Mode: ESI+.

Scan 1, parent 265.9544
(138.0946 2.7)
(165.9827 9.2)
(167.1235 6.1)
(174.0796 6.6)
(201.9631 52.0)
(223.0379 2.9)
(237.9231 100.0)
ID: Reads as inorganic or metal-containing ion. It comes off at 3406 s. Collision energy 35.

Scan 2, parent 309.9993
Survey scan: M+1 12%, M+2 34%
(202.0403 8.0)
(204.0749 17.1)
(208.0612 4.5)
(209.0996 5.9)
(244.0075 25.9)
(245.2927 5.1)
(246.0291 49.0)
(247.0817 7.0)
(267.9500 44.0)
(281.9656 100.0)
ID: Reads as inorganic or metal-containing ion. A better scan would help confirm this. It comes off at 3399 s. Collision energy 35.

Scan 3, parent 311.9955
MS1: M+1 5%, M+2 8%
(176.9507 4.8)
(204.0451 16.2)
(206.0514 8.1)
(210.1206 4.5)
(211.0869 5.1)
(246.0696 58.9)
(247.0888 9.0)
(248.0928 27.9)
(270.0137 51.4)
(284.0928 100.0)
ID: Reads as inorganic or metal-containing ion. A better scan would help confirm this. It comes off at 3395 s. Collision energy 35.

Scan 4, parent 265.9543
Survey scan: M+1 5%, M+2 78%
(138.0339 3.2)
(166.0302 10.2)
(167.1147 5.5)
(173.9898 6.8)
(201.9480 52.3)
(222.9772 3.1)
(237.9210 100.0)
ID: Reads as inorganic or metal-containing ion. It comes off at 3397 s. Collision energy 35.

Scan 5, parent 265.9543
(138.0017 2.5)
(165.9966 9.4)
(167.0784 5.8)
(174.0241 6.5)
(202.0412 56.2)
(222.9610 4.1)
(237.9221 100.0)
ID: Reads as inorganic or metal-containing ion. A better scan would help confirm this. It comes off at 3395 s. Collision energy 35.

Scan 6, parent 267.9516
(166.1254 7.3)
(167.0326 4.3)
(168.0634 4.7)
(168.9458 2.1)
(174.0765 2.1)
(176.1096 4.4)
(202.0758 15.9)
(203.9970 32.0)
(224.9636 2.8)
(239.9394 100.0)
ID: Reads as inorganic or metal-containing ion. A better scan would help confirm this. It comes off at 3404 s. Collision energy 35.

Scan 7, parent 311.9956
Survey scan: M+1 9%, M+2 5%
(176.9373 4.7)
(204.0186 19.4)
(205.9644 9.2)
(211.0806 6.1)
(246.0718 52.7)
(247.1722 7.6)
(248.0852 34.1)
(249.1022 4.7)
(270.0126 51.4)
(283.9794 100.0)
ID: Reads as inorganic or metal-containing ion. A better scan would help confirm this. It comes off at 3393 s. Collision energy 35.

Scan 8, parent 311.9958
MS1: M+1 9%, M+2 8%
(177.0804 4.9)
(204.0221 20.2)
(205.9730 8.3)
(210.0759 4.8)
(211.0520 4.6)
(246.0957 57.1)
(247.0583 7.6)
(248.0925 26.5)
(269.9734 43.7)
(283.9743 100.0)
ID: Reads as inorganic or metal-containing ion. A better scan would help confirm this. It comes off at 3407 s. Collision energy 35.

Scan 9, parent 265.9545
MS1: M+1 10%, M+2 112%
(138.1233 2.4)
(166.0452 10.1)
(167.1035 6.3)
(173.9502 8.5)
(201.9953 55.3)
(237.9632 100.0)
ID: Reads as inorganic or metal-containing ion. A better scan would help confirm this. It comes off at 3404 s. Collision energy 35.

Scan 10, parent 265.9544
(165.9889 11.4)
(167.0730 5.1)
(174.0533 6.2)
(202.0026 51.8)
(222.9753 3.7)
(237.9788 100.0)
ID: Reads as inorganic or metal-containing ion. A better scan would help confirm this. It comes off at 3407 s. Collision energy 35.

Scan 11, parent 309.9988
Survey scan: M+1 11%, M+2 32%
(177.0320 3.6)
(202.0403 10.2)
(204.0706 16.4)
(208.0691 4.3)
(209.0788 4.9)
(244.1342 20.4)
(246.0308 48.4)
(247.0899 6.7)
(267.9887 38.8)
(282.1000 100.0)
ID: Reads as inorganic or metal-containing ion. A better scan would help confirm this. It comes off at 3403 s. Collision energy 35.

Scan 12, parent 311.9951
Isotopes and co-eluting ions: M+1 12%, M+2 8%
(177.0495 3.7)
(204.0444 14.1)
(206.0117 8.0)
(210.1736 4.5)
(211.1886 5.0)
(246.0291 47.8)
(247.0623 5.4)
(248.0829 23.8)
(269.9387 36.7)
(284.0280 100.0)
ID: Reads as inorganic or metal-containing ion. A better scan would help confirm this. It comes off at 3392 s. Collision energy 35.

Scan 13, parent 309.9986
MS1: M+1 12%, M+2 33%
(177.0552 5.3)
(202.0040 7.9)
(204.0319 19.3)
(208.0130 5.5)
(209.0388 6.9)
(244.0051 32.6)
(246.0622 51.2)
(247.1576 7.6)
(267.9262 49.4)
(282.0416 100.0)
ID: Reads as inorganic or metal-containing ion. A better scan would help confirm this. It comes off at 3393 s. Collision energy 35.

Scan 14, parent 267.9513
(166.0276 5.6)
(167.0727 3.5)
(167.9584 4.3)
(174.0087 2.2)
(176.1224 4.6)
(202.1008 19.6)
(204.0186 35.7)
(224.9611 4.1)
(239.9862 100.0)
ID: Reads as inorganic or metal-containing ion. A better scan would help confirm this. It comes off at 3393 s. Collision energy 35.

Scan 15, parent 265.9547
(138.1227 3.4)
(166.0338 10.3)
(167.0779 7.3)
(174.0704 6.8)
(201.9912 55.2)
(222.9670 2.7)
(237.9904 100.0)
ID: Reads as inorganic or metal-containing ion. A better scan would help confirm this. It comes off at 3403 s. Collision energy 35.

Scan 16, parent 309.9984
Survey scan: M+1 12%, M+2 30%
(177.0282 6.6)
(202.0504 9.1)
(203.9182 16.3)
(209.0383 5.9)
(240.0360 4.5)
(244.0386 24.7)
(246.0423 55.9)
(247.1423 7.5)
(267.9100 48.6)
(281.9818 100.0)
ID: Reads as inorganic or metal-containing ion. A better scan would help confirm this. It comes off at 3396 s. Collision energy 35.

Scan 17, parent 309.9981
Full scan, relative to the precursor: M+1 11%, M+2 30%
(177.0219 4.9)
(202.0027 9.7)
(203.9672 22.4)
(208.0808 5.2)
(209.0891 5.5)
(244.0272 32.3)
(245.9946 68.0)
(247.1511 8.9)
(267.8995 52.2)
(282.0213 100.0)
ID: Reads as inorganic or metal-containing ion. A better scan would help confirm this. It comes off at 3391 s. Collision energy 35.

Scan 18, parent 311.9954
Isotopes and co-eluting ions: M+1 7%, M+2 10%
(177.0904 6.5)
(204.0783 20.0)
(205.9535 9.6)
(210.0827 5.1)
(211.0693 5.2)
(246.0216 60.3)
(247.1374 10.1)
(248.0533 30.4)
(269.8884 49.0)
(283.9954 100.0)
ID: Reads as inorganic or metal-containing ion. A better scan would help confirm this. It comes off at 3396 s. Collision energy 35.

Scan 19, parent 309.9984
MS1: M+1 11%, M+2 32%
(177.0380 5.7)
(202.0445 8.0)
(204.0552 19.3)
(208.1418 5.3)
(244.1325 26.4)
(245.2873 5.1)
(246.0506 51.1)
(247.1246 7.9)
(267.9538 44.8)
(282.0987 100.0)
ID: Reads as inorganic or metal-containing ion. A better scan would help confirm this. It comes off at 3400 s. Collision energy 35.

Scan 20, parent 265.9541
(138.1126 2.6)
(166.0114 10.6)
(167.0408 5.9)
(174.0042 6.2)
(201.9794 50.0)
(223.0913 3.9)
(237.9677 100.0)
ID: Reads as inorganic or metal-containing ion. A better scan would help confirm this. It comes off at 3401 s. Collision energy 35.

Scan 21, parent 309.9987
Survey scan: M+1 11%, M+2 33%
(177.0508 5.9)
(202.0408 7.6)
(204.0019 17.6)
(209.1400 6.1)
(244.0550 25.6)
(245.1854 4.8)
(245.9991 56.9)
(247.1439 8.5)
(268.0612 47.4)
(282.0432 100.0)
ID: Reads as inorganic or metal-containing ion. A better scan would help confirm this. It comes off at 3407 s. Collision energy 35.

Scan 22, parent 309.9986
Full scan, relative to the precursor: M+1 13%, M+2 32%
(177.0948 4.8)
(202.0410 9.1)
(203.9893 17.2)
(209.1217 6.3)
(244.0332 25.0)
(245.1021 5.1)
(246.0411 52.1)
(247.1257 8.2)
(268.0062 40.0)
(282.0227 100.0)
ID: Reads as inorganic or metal-containing ion. A better scan would help confirm this. It comes off at 3405 s. Collision energy 35.

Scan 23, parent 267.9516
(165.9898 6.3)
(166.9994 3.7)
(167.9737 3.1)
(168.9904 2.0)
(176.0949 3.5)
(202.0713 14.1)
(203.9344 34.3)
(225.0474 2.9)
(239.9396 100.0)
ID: Reads as inorganic or metal-containing ion. A better scan would help confirm this. It comes off at 3398 s. Collision energy 35.

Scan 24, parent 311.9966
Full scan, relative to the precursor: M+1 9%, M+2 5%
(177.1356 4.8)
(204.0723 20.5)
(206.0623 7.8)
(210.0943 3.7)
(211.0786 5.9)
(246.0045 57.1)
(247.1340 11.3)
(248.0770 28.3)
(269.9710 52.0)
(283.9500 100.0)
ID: Reads as inorganic or metal-containing ion. A better scan would help confirm this. It comes off at 3399 s. Collision energy 35.

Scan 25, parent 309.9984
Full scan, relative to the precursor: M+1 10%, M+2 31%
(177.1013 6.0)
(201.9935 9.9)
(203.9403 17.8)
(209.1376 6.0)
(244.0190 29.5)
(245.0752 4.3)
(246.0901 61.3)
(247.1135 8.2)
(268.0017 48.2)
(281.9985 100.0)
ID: Reads as inorganic or metal-containing ion. A better scan would help confirm this. It comes off at 3394 s. Collision energy 35.

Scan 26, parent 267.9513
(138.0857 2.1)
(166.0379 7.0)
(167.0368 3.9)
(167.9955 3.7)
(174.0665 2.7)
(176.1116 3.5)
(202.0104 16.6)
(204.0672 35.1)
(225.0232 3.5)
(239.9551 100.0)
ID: Reads as inorganic or metal-containing ion. A better scan would help confirm this. It comes off at 3390 s. Collision energy 35.

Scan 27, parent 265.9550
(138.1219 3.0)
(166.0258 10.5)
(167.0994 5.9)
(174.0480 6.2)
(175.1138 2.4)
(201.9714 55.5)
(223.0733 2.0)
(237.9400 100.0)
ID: Reads as inorganic or metal-containing ion. A better scan would help confirm this. It comes off at 3400 s. Collision energy 35.

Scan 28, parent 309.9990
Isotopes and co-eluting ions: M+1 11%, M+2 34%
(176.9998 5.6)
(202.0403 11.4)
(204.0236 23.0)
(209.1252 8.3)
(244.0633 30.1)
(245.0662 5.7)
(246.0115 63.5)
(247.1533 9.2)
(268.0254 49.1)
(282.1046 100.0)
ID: Reads as inorganic or metal-containing ion. A better scan would help confirm this. It comes off at 3402 s. Collision energy 35.

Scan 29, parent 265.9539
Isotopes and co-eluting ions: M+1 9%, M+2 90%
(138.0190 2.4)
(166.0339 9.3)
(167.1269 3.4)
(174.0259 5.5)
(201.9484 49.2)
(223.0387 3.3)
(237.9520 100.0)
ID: Reads as inorganic or metal-containing ion. A better scan would help confirm this. It comes off at 3392 s. Collision energy 35.

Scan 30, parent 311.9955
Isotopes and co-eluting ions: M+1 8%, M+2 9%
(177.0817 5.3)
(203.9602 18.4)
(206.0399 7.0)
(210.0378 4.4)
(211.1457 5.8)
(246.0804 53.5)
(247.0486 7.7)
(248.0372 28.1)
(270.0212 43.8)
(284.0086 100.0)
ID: Reads as inorganic or metal-containing ion. A better scan would help confirm this. It comes off at 3401 s. Collision energy 35.

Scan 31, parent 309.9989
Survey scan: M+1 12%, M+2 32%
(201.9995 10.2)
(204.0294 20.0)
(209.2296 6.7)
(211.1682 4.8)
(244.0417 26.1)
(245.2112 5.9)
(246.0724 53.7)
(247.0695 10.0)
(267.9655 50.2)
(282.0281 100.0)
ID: Reads as inorganic or metal-containing ion. A better scan would help confirm this. It comes off at 3397 s. Collision energy 35.

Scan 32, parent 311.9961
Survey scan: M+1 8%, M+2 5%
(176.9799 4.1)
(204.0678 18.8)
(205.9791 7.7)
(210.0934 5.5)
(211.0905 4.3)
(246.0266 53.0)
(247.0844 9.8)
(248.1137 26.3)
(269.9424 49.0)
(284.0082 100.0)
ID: Reads as inorganic or metal-containing ion. A better scan would help confirm this. It comes off at 3398 s. Collision energy 35.

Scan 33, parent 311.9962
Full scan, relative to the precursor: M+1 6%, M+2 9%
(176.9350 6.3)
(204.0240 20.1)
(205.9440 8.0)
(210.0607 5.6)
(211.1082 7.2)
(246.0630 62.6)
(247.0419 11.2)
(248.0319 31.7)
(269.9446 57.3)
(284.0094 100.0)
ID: Reads as inorganic or metal-containing ion. A better scan would help confirm this. It comes off at 3402 s. Collision energy 35.

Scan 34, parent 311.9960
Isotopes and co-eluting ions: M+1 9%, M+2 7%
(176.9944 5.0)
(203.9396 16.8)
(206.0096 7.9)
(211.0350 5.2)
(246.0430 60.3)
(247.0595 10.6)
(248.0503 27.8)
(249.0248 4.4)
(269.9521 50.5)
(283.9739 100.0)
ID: Reads as inorganic or metal-containing ion. A better scan would help confirm this. It comes off at 3404 s. Collision energy 35.

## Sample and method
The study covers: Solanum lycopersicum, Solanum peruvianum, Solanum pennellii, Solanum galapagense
Instrument: LTQ-FT (Thermo Fisher Scientific)
Run details: cultivar: LA1589; organism: Solanum pimpinellifolium; tissue: fruit
Study: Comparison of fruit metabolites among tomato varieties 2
